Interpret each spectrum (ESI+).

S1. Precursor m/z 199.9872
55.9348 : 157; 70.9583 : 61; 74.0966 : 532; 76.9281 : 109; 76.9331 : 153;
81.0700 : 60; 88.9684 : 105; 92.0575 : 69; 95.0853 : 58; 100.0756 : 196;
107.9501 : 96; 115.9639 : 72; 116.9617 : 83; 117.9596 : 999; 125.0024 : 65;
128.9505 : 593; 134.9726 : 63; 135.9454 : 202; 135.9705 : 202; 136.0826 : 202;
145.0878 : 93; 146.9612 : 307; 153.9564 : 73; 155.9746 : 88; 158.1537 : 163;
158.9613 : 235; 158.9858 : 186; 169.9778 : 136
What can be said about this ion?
Likely inorganic or metal-containing ion. Confidence 0.80. Eluted at 380 s.

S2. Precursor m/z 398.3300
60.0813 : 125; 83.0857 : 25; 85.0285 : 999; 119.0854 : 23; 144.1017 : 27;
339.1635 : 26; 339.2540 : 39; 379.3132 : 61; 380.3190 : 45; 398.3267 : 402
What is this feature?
Small ions: 85.0285 C4H5O2+, 60.0813 C3H10N+. Eluted at 378 s.

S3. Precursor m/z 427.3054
55.0548 : 65 C4H7+; 57.0341 : 116 C3H5O+; 57.0704 : 61 C4H9+; 67.0546 : 213 C5H7+; 69.0338 : 296 C4H5O+;
69.0702 : 175 C5H9+; 71.0857 : 70 C5H11+; 81.0336 : 203 C5H5O+; 81.0700 : 270 C6H9+; 83.0491 : 287 C5H7O+;
83.0857 : 219 C6H11+; 85.0285 : 52 C4H5O2+; 93.0700 : 53 C7H9+; 95.0855 : 337 C7H11+; 97.1012 : 64 C7H13+;
99.0440 : 68 C5H7O2+; 109.1011 : 211 C8H13+; 111.0442 : 196 C6H7O2+; 121.1009 : 137 C9H13+; 123.1168 : 67 C9H15+;
129.0543 : 534 C6H9O3+; 137.1318 : 53 C10H17+; 163.1484 : 62 C12H19+; 245.2266 : 135 C18H29+ (C6H14O6 lost); 263.2369 : 56 C18H31O+ (C6H12O5 lost);
322.3102 : 225; 323.3133 : 999; 324.3166 : 145
Identity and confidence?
The ion is C24H43O6+. Class: Fatty Acyls. Confidence 0.96. Eluted at 383 s.
Structure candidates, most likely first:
- CCCCCC=CCC=CCCCCCCCC(=O)OC(CO)C1OCC(O)C1O as [M+H]+ 9%
- CCCCCCC(O)CC=CCCCCCCCC(=O)OC(CO)C1OCC(O)C1O as [M+H-H2O]+ 4%
- other 87%

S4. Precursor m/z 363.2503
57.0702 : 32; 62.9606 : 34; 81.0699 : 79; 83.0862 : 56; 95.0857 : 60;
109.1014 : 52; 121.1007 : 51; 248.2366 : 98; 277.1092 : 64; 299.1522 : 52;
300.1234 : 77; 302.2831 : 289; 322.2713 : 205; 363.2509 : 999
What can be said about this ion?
Small ions: 121.1007 C9H13+, 109.1014 C8H13+, 95.0857 C7H11+, 81.0699 C6H9+, 57.0702 C4H9+. Eluted at 380 s.

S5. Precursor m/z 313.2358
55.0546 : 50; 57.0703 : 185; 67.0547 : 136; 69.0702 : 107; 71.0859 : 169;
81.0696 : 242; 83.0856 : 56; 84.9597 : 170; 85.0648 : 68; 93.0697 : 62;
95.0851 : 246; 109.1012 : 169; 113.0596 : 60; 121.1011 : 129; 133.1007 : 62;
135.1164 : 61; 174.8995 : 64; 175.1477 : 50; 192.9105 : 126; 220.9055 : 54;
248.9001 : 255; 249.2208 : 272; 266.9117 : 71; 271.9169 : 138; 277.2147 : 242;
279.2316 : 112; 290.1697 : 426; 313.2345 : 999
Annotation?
Neutral losses: 2 H2O to 277.2147, CH2O2 + H2O to 249.2208. Small ions: 135.1164 C10H15+, 121.1011 C9H13+, 113.0596 C6H9O2+, 109.1012 C8H13+, 95.0851 C7H11+, 93.0697 C7H9+, 85.0648 C5H9O+, 83.0856 C6H11+, 81.0696 C6H9+, 71.0859 C5H11+, 69.0702 C5H9+, 67.0547 C5H7+, 57.0703 C4H9+, 55.0546 C4H7+. Eluted at 381 s.

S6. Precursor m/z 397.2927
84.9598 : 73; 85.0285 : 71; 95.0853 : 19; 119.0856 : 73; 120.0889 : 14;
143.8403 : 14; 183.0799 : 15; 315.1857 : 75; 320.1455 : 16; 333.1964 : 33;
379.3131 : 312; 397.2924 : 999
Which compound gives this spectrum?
Small ions: 119.0856 C9H11+, 95.0853 C7H11+, 85.0285 C4H5O2+. Eluted at 382 s.

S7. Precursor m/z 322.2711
57.0704 : 13 C4H9+; 67.0545 : 16 C5H7+; 69.0701 : 21 C5H9+; 71.0860 : 10 C5H11+; 81.0699 : 38 C6H9+;
91.0541 : 38 C7H7+; 93.0702 : 13 C7H9+; 95.0852 : 35 C7H11+; 97.1009 : 13 C7H13+; 109.1014 : 12 C8H13+;
121.1011 : 13 C9H13+; 123.1171 : 10 C9H15+ (C9H22NNaO2 lost); 125.0960 : 11 C8H13O+ (C10H24NNaO lost); 133.1008 : 9 C10H13+ (C8H24NNaO2 lost); 135.1167 : 16 C10H15+ (C8H22NNaO2 lost);
151.1111 : 10 C10H15O+ (C8H22NNaO lost); 153.0911 : 10; 156.8065 : 10; 167.0310 : 11; 184.0759 : 9;
240.1001 : 11; 273.1850 : 20; 277.1100 : 35; 290.2112 : 10; 291.1941 : 14;
303.2322 : 17; 305.2480 : 15; 322.2723 : 999 precursor
Identity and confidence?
Ion C18H37NNaO2+, likely [M+Na]+ of C18H37NO2; structure open. Another ion of the same compound would help confirm this. Confidence 0.88. Eluted at 381 s.

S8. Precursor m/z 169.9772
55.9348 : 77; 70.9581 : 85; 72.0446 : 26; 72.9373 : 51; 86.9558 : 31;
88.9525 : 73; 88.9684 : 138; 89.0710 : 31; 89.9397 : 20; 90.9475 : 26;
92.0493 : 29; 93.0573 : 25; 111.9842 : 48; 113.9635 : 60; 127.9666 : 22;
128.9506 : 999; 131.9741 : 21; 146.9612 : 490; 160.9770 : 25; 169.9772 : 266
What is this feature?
Likely inorganic or metal-containing ion. Confidence 0.80. Eluted at 383 s.

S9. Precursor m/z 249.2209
57.0703 : 394 C4H9+ (C13H20O lost); 67.0546 : 238 C5H7+ (C12H22O lost); 81.0700 : 313 C6H9+ (C11H20O lost); 83.0494 : 145 C5H7O+ (C12H22 lost); 84.9598 : 732;
93.0698 : 309 C7H9+ (C10H20O lost); 95.0491 : 109 C6H7O+ (C11H22 lost); 95.0855 : 370 C7H11+ (C10H18O lost); 107.0855 : 248 C8H11+ (C9H18O lost); 109.1012 : 305 C8H13+ (C9H16O lost);
119.0495 : 100; 119.0855 : 278 C9H11+ (C8H18O lost); 121.1013 : 234 C9H13+ (C8H16O lost); 123.0801 : 95 C8H11O+ (C9H18 lost); 125.9864 : 297;
133.1012 : 356 C10H13+ (C7H16O lost); 137.0598 : 146; 143.9969 : 408; 147.1166 : 99 C11H15+ (C6H14O lost); 167.0136 : 99;
185.0481 : 633; 189.1635 : 501 C14H21+ (C3H8O lost); 193.1221 : 999; 203.0587 : 442; 208.0643 : 141;
226.9554 : 95; 231.2112 : 242 C17H27+ (H2O lost); 249.2214 : 820 precursor
What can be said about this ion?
The ion is C17H29O+. Confidence 0.95. Eluted at 380 s.

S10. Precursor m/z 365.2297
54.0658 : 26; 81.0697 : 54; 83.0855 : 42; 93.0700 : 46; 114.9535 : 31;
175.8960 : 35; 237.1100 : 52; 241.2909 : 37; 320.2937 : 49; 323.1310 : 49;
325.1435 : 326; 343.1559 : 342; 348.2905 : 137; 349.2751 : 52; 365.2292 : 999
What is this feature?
Ion formula probably C19H34NaO5+. Another ion of the same compound would help confirm this. Eluted at 380 s.

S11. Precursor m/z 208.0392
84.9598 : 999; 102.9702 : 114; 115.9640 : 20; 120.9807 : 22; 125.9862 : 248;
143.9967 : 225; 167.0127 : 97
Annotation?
Probably not a sample metabolite as such: calcium adduct ion, CaC7H10N3O2+. Confidence 0.80. Eluted at 383 s.

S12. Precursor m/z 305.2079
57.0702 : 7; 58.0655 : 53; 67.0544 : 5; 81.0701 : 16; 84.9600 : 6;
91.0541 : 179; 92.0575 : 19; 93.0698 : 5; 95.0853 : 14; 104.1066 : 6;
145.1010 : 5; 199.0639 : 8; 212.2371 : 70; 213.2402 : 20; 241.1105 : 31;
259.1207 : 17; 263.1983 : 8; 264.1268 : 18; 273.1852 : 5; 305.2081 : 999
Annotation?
The ion is C17H30NaO3+. Another ion of the same compound would help confirm this. Eluted at 384 s.

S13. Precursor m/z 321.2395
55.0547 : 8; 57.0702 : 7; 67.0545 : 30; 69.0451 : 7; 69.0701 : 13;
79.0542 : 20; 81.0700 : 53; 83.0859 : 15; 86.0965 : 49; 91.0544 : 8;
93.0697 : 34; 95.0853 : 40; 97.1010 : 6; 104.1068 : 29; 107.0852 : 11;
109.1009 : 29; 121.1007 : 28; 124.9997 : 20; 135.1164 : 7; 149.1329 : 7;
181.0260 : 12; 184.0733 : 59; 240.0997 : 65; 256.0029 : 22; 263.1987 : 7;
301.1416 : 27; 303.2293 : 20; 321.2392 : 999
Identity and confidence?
Neutral losses: H2O to 303.2293. Small ions: 121.1007 C9H13+, 109.1009 C8H13+, 107.0852 C8H11+, 104.1068 C5H14NO+, 97.1010 C7H13+, 95.0853 C7H11+, 93.0697 C7H9+, 91.0544 C7H7+, 86.0965 C5H12N+, 83.0859 C6H11+, 81.0700 C6H9+, 79.0542 C6H7+, 69.0701 C5H9+, 69.0451 C3H5N2+, 67.0545 C5H7+, 57.0702 C4H9+, 55.0547 C4H7+. Eluted at 376 s.

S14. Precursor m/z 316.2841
57.0703 : 76 C4H9+; 67.0546 : 24; 69.0702 : 55 C5H9+; 70.0655 : 86 C4H8N+; 71.0858 : 24;
81.0699 : 69 C6H9+; 83.0856 : 50 C6H11+; 88.0757 : 525 C4H10NO+; 95.0854 : 71 C7H11+; 106.0862 : 999 C4H12NO2+;
109.1013 : 29; 253.1108 : 49; 255.2318 : 205 C16H31O2+ (C2H7NO lost); 256.0030 : 31; 275.1962 : 22;
298.2737 : 27; 316.2841 : 140 precursor
Which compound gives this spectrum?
Likely N,N-bis(2-hydroxyethyl)tetradecanamide, CCCCCCCCCCCCCC(=O)N(CCO)CCO or a close isomer (C18H37NO3, [M+H]+). Class: Fatty Acyls. Confidence 0.72. Eluted at 382 s.
Structure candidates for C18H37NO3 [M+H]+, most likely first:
- N,N-bis(2-hydroxyethyl)tetradecanamide, CCCCCCCCCCCCCC(=O)N(CCO)CCO 72%
- other 28%

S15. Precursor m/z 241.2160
55.0547 : 111 C4H7+ (C11H22O2 lost); 57.0704 : 132 C4H9+ (C11H20O2 lost); 67.0546 : 224 C5H7+ (C10H22O2 lost); 69.0702 : 260 C5H9+ (C10H20O2 lost); 71.0494 : 117 C4H7O+ (C11H22O lost);
71.0857 : 30 C5H11+ (C10H18O2 lost); 75.0263 : 340; 79.0544 : 33 C6H7+ (C9H22O2 lost); 81.0700 : 390 C6H9+ (C9H20O2 lost); 83.0856 : 174 C6H11+ (C9H18O2 lost);
85.0647 : 92 C5H9O+ (C10H20O lost); 93.0366 : 616; 93.0695 : 140 C7H9+ (C8H20O2 lost); 95.0855 : 421 C7H11+ (C8H18O2 lost); 97.1012 : 117 C7H13+ (C8H16O2 lost);
99.0806 : 34 C6H11O+ (C9H18O lost); 107.0854 : 142 C8H11+ (C7H18O2 lost); 109.1011 : 294 C8H13+ (C7H16O2 lost); 116.0525 : 195; 121.1010 : 156 C9H13+ (C6H16O2 lost);
123.1168 : 248 C9H15+ (C6H14O2 lost); 124.9999 : 36; 135.1166 : 181; 137.1324 : 36 C10H17+ (C5H12O2 lost); 149.1325 : 133;
200.2008 : 128; 205.1949 : 80 C15H25+ (2 H2O lost); 241.2164 : 999 precursor
Which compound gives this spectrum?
The ion is C15H29O2+. Confidence 0.99. Eluted at 384 s.

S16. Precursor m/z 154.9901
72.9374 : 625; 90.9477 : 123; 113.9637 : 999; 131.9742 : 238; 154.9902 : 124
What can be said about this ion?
Likely inorganic or metal-containing ion. Confidence 0.80. Eluted at 376 s.

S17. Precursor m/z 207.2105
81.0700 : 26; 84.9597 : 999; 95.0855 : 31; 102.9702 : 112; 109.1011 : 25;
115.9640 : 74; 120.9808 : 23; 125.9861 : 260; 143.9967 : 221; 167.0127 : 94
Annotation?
The ion is C15H27+. Another ion of the same compound would help confirm this. Some main peaks are unassigned, so the spectrum may be mixed. Eluted at 381 s.

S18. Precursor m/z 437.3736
67.0546 : 296 C5H7+; 81.0700 : 710 C6H9+; 83.0855 : 161 C6H11+; 93.0697 : 227 C7H9+; 95.0855 : 651 C7H11+;
105.0699 : 167 C8H9+; 107.0857 : 199 C8H11+; 109.1012 : 386 C8H13+; 119.0854 : 244 C9H11+; 121.1009 : 249 C9H13+;
123.1168 : 143 C9H15+; 133.1013 : 154 C10H13+; 135.1163 : 248 C10H15+; 145.1013 : 374 C11H13+; 147.1163 : 92 C11H15+;
159.1166 : 178 C12H15+; 184.0731 : 159; 193.1221 : 571 C12H17O2+; 276.2318 : 150 C18H30NO+ (C8H19NO2 lost); 367.3000 : 361;
384.3255 : 499 C26H42NO+ (2 H2O + NH3 lost); 385.3093 : 999; 386.3131 : 186; 402.3363 : 983 C26H44NO2+ (H2O + NH3 lost); 403.3181 : 304;
419.3632 : 90 C26H47N2O2+ (H2O lost); 420.3470 : 256 C26H46NO3+ (NH3 lost); 437.3746 : 300 precursor
Best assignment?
Ion formula probably C26H49N2O3+. A better scan would help confirm this. Confidence 0.78. Eluted at 379 s.

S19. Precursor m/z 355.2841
57.0703 : 178 C4H9+; 67.0545 : 226 C5H7+; 69.0702 : 291 C5H9+; 71.0858 : 104 C5H11+; 79.0544 : 218 C6H7+;
81.0699 : 422 C6H9+; 83.0855 : 258 C6H11+; 84.9596 : 210; 89.0597 : 196; 93.0697 : 383 C7H9+;
95.0855 : 503 C7H11+; 97.1011 : 271 C7H13+; 103.0752 : 104 C5H11O2+; 107.0702 : 381 C4H11O3+; 107.0854 : 297 C8H11+;
109.1012 : 219 C8H13+; 121.1010 : 611 C9H13+; 135.1167 : 414 C10H15+; 218.8678 : 211; 258.8635 : 211;
276.8726 : 104; 301.2523 : 175 C21H33O+ (3 H2O lost); 308.8980 : 552; 315.1895 : 323; 319.2620 : 800 C21H35O2+ (2 H2O lost);
320.2559 : 999; 333.1992 : 228; 355.2828 : 457 precursor
Identity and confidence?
Ion formula probably C21H39O4+. Another ion of the same compound would help confirm this. Confidence 0.71. Eluted at 381 s.

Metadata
Organism or sample type: Mus musculus
MS platform: Q Exactive
Preparation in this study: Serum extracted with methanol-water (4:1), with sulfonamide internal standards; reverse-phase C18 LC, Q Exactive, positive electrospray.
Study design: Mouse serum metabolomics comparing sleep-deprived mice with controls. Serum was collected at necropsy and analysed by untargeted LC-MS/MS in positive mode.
Sample: health: healthy; strain: C57BL/6N; method: C18 reverse phase, positive mode, Q Exactive; material: serum; treatment: control (no sleep deprivation); extract: methanol-water (4:1)
Dataset: ONR Primary - plasma
Keywords: sleep, GNPS, plasma, metabolomics
